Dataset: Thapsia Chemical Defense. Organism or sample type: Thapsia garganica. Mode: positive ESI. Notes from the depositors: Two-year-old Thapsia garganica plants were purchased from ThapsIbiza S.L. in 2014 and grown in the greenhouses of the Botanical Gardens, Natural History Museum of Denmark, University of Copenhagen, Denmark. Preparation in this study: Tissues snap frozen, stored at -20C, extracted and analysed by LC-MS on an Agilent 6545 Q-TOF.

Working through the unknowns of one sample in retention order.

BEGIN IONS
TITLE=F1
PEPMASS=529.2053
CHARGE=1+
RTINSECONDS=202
55.0537 6 C4H7+ (*C(C)=CC)
83.0490 57 C5H7O+ (*C(=O)C(C)=CC)
171.1011 3
193.0833 100 C9H14NaO3+
194.0873 2
239.0888 4
291.1229 12 C16H19O5+ (*C(C)C(OC(=O)C(C)=CC)c1cc(OC)c2c(c1)OCO2)
429.1523 29
430.1547 2
529.2042 7 precursor
END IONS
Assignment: [M+Na]+ of C26H34O10, probably Neohelmanthicin A, CC=C(C)C(=O)OC(c1cc(OC)c2c(c1)OCO2)C(C)OC(=O)C(C)(O)C(C)OC(=O)C(C)=CC. Class: Benzodioxoles.
Chance of each structure for C26H34O10 [M+Na]+: Neohelmanthicin A, CC=C(C)C(=O)OC(c1cc(OC)c2c(c1)OCO2)C(C)OC(=O)C(C)(O)C(C)OC(=O)C(C)=CC, p=0.73 | CC=C(C)C(=O)OC(c1cc(OC)c2c(c1)OCO2)C(C)OC(=O)C(C)(OC(=O)C(C)=CC)C(C)O, p=0.03 | not listed, p=0.24

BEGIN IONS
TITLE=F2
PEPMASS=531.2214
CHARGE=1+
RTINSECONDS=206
55.0537 4 C4H7+
57.0693 5 C4H9+
83.0486 50 C5H7O+
85.0641 3
173.1154 3
195.0991 100 C9H16NaO3+
241.1037 5 C10H18NaO5+
291.1228 16 C16H19O5+
431.1674 41
531.2192 15 precursor
END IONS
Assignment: Tentatively CC=C(C)C(=O)OC(c1cc(OC)c2c(c1)OCO2)C(C)OC(=O)C(C)(O)C(C)OC(=O)CC(C)C or a related isomer (C26H36O10, [M+Na]+). Class: Benzodioxoles.
Chance of each structure for C26H36O10 [M+Na]+: CC=C(C)C(=O)OC(c1cc(OC)c2c(c1)OCO2)C(C)OC(=O)C(C)(O)C(C)OC(=O)CC(C)C, p=0.37 | CC=C(C)C(=O)OC(c1cc(OC)c2c(c1)OCO2)C(C)OC(=O)C(C)(O)C(C)OC(=O)C(C)CC, p=0.26 | COc1cc(C(OC(=O)C=C(C)C)C(C)OC(=O)C(C)(O)C(C)OC(=O)CC(C)C)cc2c1OCO2, p=0.07 | not listed, p=0.30

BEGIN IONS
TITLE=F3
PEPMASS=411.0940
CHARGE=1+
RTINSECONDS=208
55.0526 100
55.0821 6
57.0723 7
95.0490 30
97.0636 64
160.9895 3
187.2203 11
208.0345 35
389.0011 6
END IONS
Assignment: Likely siloxane background ion. This scan alone may not settle the call.

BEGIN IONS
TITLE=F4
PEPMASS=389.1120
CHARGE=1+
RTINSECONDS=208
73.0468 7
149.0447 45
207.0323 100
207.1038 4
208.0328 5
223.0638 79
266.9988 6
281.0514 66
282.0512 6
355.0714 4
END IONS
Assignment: Likely siloxane background ion.

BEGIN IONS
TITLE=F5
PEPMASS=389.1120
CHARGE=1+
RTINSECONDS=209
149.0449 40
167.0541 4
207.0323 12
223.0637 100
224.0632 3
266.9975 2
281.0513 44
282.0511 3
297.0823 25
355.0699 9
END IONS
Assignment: Likely siloxane background ion.

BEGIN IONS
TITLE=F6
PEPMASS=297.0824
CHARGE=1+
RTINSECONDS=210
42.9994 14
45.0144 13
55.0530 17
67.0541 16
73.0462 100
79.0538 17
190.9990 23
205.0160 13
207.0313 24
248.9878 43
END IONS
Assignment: Likely siloxane background ion.

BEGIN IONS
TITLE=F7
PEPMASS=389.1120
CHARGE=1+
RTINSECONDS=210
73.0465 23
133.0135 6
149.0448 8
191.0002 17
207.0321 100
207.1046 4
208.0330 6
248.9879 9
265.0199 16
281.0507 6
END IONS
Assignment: Likely siloxane background ion.

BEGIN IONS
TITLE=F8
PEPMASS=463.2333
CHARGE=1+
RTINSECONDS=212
143.0851 86 C11H11+
161.0957 64 C11H13O+
189.0908 81 C12H13O2+
215.1060 53 C14H15O2+
217.0857 74 C13H13O3+
231.1003 72 C14H15O3+
259.0968 70 C15H15O4+
277.1072 100 C15H17O5+
349.1644 58 C19H25O6+
463.2330 73 precursor
END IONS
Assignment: Best ion formula, uncertain: C25H35O8+. This scan alone may not settle the call.

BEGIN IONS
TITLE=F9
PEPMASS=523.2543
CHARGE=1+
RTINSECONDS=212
71.0850 38 C5H11+
99.0802 46 C6H11O+
143.0850 52 C11H11+
160.0881 32 C11H12O+•
161.0957 58 C11H13O+
189.0907 100 C12H13O2+
205.0853 32 C12H13O3+
217.0855 50 C13H13O3+
231.1012 73 C14H15O3+
277.1065 65 C15H17O5+
END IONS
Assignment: Likely formula C27H38O10 ([M+H]+, ion C27H39O10+).

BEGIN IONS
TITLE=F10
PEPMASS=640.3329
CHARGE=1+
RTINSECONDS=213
43.0534 33 C3H7+
71.0853 37 C5H11+
83.0485 60 C5H7O+
143.0849 82 C11H11+
160.0874 41 C11H12O+•
161.0954 38 C11H13O+
189.0904 100 C12H13O2+
213.0902 25 C14H13O2+
217.0849 36 C13H13O3+
231.1011 48 C14H15O3+
END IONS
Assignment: Tentatively thapsigargicin, CC=C(C)C(=O)OC1C(C)=C2C(C1OC(=O)CCCCC)C(C)(OC(C)=O)CC(OC(=O)CCC)C1(O)C2OC(=O)C1(C)O or a related isomer (C32H46O12, [M+NH4]+).
Chance of each structure for C32H46O12 [M+NH4]+: thapsigargicin, CC=C(C)C(=O)OC1C(C)=C2C(C1OC(=O)CCCCC)C(C)(OC(C)=O)CC(OC(=O)CCC)C1(O)C2OC(=O)C1(C)O, p=0.38 | CC=C(C)C(=O)OC1C(C)=C2C(C1OC(=O)CCCC)C(C)(OC(C)=O)CC(OC(=O)C(C)CC)C1(O)C2OC(=O)C1(C)O, p=0.07 | not listed, p=0.55

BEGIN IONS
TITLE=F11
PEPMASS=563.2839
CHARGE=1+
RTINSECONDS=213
83.0489 100 C5H7O+
143.0853 17 C11H11+
213.0906 10 C14H13O2+
231.1005 34 C14H15O3+
259.0967 27 C15H15O4+
277.1065 12 C15H17O5+
319.1536 21 C18H23O5+
365.1587 14 C19H25O7+
447.1999 30 C24H31O8+
465.2122 15 C24H33O9+ (C6H10O lost)
END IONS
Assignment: Likely formula C30H42O10 ([M+H]+, ion C30H43O10+). This scan alone may not settle the call.

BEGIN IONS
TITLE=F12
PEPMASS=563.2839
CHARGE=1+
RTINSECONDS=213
43.0177 20 C2H3O+
43.0532 12 C3H7+
55.0536 100 C4H7+
83.0488 82 C5H7O+
143.0847 28 C11H11+
161.0965 9 C11H13O+
189.0904 37 C12H13O2+
203.1057 9 C13H15O2+
213.0899 9 C14H13O2+
231.1017 10 C14H15O3+
END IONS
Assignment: Best ion formula, uncertain: C30H43O10+.

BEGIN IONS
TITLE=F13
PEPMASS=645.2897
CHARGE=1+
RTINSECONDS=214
231.1017 6 C14H15O3+
309.1462 12
341.1364 6
369.1305 8
387.1415 11
469.1827 10 C24H30NaO8+
485.2150 34
545.2350 14
585.2668 29
645.2881 100 precursor
END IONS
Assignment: Likely formula C32H46O12 ([M+Na]+, ion C32H46NaO12+). Class: Carboxylic acids and derivatives.
Chance of each structure for C32H46O12 [M+Na]+: thapsigargicin, CC=C(C)C(=O)OC1C(C)=C2C(C1OC(=O)CCCCC)C(C)(OC(C)=O)CC(OC(=O)CCC)C1(O)C2OC(=O)C1(C)O, p=0.43 | CC=C(C)C(=O)OC1C(C)=C2C(C1OC(=O)CCCCCCC)C(C)(OC(C)=O)CC(OC(C)=O)C1(O)C2OC(=O)C1(C)O, p=0.08 | CC=C(C)C(=O)OC1C(C)=C2C(C1OC(=O)CCCC)C(C)(OC(C)=O)CC(OC(=O)C(C)CC)C1(O)C2OC(=O)C1(C)O, p=0.05 | not listed, p=0.44

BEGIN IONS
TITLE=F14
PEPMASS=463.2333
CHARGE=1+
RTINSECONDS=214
143.0852 50 C11H11+
161.0958 42 C11H13O+
189.0907 63 C12H13O2+
215.1068 40 C14H15O2+
217.0857 54 C13H13O3+
231.1015 60 C14H15O3+
259.0970 58 C15H15O4+
277.1074 100 C15H17O5+
347.1492 46 C19H23O6+
463.2321 67 precursor
END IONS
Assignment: Best ion formula, uncertain: C25H35O8+. This scan alone may not settle the call.

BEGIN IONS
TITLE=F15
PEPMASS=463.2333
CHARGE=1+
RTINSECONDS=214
71.0852 44 C5H11+
143.0849 51 C11H11+
160.0878 34 C11H12O+•
161.0960 39 C11H13O+
171.0796 41 C12H11O+
189.0913 100 C12H13O2+
215.1069 33 C14H15O2+
217.0852 31 C13H13O3+
231.1008 66 C14H15O3+
277.1061 33 C15H17O5+
END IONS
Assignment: Best ion formula, uncertain: C25H35O8+. This scan alone may not settle the call.

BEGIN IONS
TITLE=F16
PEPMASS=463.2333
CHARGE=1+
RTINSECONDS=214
43.0175 100 C2H3O+
43.0536 92 C3H7+
71.0855 40 C5H11+
128.0627 38 C10H8+•
143.0850 52 C11H11+
147.0799 37 C10H11O+
160.0881 38 C11H12O+•
161.0958 48 C11H13O+
172.0880 34 C12H12O+•
189.0903 40 C12H13O2+
END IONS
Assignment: Best ion formula, uncertain: C25H35O8+. This scan alone may not settle the call.

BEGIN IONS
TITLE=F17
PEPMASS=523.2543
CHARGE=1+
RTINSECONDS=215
99.0807 31 C6H11O+
143.0854 55 C11H11+
161.0961 53 C11H13O+
189.0910 48 C12H13O2+
217.0859 74 C13H13O3+
231.1015 69 C14H15O3+
259.0963 43 C15H15O4+
277.1069 100 C15H17O5+
347.1484 38 C19H23O6+
463.2327 60 C25H35O8+ (C2H4O2 lost)
END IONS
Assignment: Likely formula C27H38O10 ([M+H]+, ion C27H39O10+).

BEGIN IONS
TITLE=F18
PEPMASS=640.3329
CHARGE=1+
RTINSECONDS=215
43.0537 51 C3H7+
71.0849 47 C5H11+
83.0488 87 C5H7O+
143.0852 94 C11H11+
161.0954 51 C11H13O+
189.0903 100 C12H13O2+
199.0753 32 C13H11O2+
213.0901 27 C14H13O2+
231.1017 56 C14H15O3+
277.1063 26 C15H17O5+
END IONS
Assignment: Tentatively thapsigargicin, CC=C(C)C(=O)OC1C(C)=C2C(C1OC(=O)CCCCC)C(C)(OC(C)=O)CC(OC(=O)CCC)C1(O)C2OC(=O)C1(C)O or a related isomer (C32H46O12, [M+NH4]+).
Chance of each structure for C32H46O12 [M+NH4]+: thapsigargicin, CC=C(C)C(=O)OC1C(C)=C2C(C1OC(=O)CCCCC)C(C)(OC(C)=O)CC(OC(=O)CCC)C1(O)C2OC(=O)C1(C)O, p=0.38 | CC=C(C)C(=O)OC1C(C)=C2C(C1OC(=O)CCCC)C(C)(OC(C)=O)CC(OC(=O)C(C)CC)C1(O)C2OC(=O)C1(C)O, p=0.07 | not listed, p=0.55

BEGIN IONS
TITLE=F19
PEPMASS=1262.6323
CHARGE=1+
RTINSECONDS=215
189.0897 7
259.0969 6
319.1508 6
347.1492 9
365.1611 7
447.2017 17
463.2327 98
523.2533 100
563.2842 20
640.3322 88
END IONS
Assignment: Best ion formula, uncertain: C64H96NO24+. Another ion of the same compound would help confirm this. Some main peaks are unassigned, so the spectrum may be mixed.

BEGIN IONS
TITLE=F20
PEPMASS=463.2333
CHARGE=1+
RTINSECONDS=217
43.0174 68 C2H3O+
43.0536 58 C3H7+
125.0579 33
143.0851 100 C11H11+
153.0688 41 C12H9+
161.0944 44 C11H13O+
171.0799 65 C12H11O+
187.0767 33
189.0904 79 C12H13O2+
205.0847 52 C12H13O3+
END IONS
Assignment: Best ion formula, uncertain: C25H35O8+. This scan alone may not settle the call.

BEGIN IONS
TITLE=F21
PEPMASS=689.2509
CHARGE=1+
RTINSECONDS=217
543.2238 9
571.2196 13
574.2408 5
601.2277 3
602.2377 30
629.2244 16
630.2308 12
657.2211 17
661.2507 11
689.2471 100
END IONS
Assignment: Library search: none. Tentative formulas, best first: C38H38N2NaO9+ (score 0.09, explains 94%). Neutral losses: CO to 661.2507, CH4O to 657.2211, C2H4O2 to 629.2244.

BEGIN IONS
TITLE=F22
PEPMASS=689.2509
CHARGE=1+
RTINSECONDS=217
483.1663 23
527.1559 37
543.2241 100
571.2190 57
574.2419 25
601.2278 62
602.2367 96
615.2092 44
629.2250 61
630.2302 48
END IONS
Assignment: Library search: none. Tentative formulas, best first: C27H45O20+ (score 0.37, explains 96%). Neutral losses: C2H4O2 to 629.2250.

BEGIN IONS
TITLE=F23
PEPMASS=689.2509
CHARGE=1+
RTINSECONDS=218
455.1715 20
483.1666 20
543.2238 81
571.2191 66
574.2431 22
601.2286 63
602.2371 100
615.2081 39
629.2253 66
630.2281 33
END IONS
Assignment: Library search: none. Tentative formulas, best first: C38H38N2NaO9+ (score 0.08, explains 100%). Neutral losses: C2H4O2 to 629.2253.

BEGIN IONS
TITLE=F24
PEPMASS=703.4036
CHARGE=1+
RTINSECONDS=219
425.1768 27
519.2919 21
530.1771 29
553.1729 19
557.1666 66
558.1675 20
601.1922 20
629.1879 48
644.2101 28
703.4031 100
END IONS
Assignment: Best ion formula, uncertain: C37H60NaO11+. Some main peaks are unassigned, so the spectrum may be mixed.

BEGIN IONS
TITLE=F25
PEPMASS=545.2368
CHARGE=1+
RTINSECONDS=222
83.0486 5 C5H7O+ (*C(=O)C(C)=CC)
187.1322 1
209.1146 21 C10H18NaO3+
209.1699 1
210.1190 1
255.1195 2 C11H20NaO5+
291.1218 12 C16H19O5+ (*C(C)C(OC(=O)C(C)=CC)c1cc(OC)c2c(c1)OCO2)
445.1837 10
545.2358 100 precursor
END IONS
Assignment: [M+Na]+ of C27H38O10, probably Neohelmanthicin C, CC=C(C)C(=O)OC(c1cc(OC)c2c(c1)OCO2)C(C)OC(=O)C(C)(O)C(C)OC(=O)CCCCC.
Chance of each structure for C27H38O10 [M+Na]+: Neohelmanthicin C, CC=C(C)C(=O)OC(c1cc(OC)c2c(c1)OCO2)C(C)OC(=O)C(C)(O)C(C)OC(=O)CCCCC, p=0.73 | not listed, p=0.27

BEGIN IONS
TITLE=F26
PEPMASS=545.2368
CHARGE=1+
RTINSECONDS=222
55.0535 4 C4H7+
83.0490 47 C5H7O+ (*C(=O)C(C)=CC)
99.0803 6 C6H11O+ (*C(=O)CCCCC)
187.1319 6 C10H19O3+ (*C(C)(O)C(C)OC(=O)CCCCC)
209.1143 100 C10H18NaO3+
255.1197 5 C11H20NaO5+
291.1223 13 C16H19O5+ (*C(C)C(OC(=O)C(C)=CC)c1cc(OC)c2c(c1)OCO2)
445.1835 38
446.1857 3
545.2352 11 precursor
END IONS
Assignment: [M+Na]+ of C27H38O10, probably Neohelmanthicin C, CC=C(C)C(=O)OC(c1cc(OC)c2c(c1)OCO2)C(C)OC(=O)C(C)(O)C(C)OC(=O)CCCCC. Class: Benzodioxoles.
Chance of each structure for C27H38O10 [M+Na]+: Neohelmanthicin C, CC=C(C)C(=O)OC(c1cc(OC)c2c(c1)OCO2)C(C)OC(=O)C(C)(O)C(C)OC(=O)CCCCC, p=0.73 | not listed, p=0.27

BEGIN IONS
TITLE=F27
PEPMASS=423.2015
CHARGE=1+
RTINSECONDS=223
43.0537 4 C3H7+
71.0853 19 C5H11+
99.0803 50 C6H11O+
187.1327 100 C10H19O3+
209.0793 16 C11H13O4+
215.1278 44 C11H19O4+
247.0962 4 C14H15O4+
261.1121 7 C15H17O4+
289.1060 6 C16H17O5+
405.1912 19 C22H29O7+ (H2O lost)
END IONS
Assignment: Best ion formula, uncertain: C22H31O8+. This scan alone may not settle the call.

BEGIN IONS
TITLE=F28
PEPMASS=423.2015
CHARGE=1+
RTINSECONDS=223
43.0538 27 C3H7+
71.0854 46 C5H11+
99.0440 5 C5H7O2+
99.0806 100 C6H11O+
179.0701 4 C10H11O3+
187.1324 16 C10H19O3+
191.0701 4 C11H11O3+
209.0804 22 C11H13O4+
215.1270 16 C11H19O4+
247.0961 6 C14H15O4+
END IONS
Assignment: Best ion formula, uncertain: C22H31O8+. This scan alone may not settle the call.

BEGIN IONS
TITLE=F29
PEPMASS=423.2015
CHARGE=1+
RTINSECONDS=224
43.0174 7 C2H3O+
43.0539 100 C3H7+
71.0853 71 C5H11+
99.0802 22 C6H11O+
105.0696 5 C8H9+
133.0646 11 C9H9O+
137.0595 8 C8H9O2+
149.0598 4 C9H9O2+
176.0459 6
191.0697 4 C11H11O3+
END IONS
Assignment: Best ion formula, uncertain: C22H31O8+. This scan alone may not settle the call.

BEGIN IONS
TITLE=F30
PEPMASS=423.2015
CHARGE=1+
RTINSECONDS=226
43.0537 21 C3H7+
71.0495 7 C4H7O+
71.0851 57 C5H11+
99.0804 100 C6H11O+
99.1173 4 C7H15+
133.0650 5 C9H9O+
187.1323 9 C10H19O3+
191.0684 6 C11H11O3+
209.0811 8 C11H13O4+
215.1268 13 C11H19O4+
END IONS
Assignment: Best ion formula, uncertain: C22H31O8+. This scan alone may not settle the call.
